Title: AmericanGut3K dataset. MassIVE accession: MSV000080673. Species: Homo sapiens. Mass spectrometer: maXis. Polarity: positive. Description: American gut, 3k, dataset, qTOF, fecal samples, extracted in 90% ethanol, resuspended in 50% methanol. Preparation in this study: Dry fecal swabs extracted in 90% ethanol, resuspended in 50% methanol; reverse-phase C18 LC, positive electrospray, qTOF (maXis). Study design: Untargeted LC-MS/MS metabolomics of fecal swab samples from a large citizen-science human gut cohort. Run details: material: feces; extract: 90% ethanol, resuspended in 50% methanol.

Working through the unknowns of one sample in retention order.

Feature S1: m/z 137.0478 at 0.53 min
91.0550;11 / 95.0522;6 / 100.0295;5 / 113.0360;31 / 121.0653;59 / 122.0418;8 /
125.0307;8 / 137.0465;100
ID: Small ions: 91.0550 C7H7+. Possible markers: 91.0550 (benzyl or tropylium). Formula: undetermined. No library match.

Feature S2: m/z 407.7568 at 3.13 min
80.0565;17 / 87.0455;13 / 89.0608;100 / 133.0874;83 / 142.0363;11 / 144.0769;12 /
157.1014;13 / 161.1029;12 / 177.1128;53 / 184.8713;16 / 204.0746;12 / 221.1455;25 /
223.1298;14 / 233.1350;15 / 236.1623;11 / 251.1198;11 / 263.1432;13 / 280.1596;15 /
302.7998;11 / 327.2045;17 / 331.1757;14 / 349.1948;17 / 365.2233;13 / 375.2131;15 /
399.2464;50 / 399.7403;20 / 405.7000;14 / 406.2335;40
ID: Small ions: 157.1014 C12H13+. Formula: undetermined. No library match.

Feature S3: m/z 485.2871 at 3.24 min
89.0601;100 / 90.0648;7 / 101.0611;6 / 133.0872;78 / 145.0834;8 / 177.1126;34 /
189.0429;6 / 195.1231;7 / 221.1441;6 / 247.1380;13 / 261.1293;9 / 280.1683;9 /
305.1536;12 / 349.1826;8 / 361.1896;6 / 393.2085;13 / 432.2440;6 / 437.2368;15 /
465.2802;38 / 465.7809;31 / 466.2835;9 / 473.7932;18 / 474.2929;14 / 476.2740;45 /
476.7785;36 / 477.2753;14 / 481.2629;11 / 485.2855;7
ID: Losses from the precursor: HF to 465.2802. Small ions: 89.0601 C4H9O2+. Possible markers: 89.0601 (polyethylene glycol unit). Formula: undetermined. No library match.

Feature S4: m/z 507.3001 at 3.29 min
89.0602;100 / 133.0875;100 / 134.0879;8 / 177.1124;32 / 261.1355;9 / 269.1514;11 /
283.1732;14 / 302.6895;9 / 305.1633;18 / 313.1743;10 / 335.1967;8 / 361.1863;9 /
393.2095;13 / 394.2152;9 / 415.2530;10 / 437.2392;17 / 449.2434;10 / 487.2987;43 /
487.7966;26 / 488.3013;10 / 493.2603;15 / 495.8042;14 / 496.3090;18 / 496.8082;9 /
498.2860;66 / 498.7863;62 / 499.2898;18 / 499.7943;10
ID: Small ions: 89.0602 C4H9O2+. Possible markers: 89.0602 (polyethylene glycol unit). Formula: undetermined. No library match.
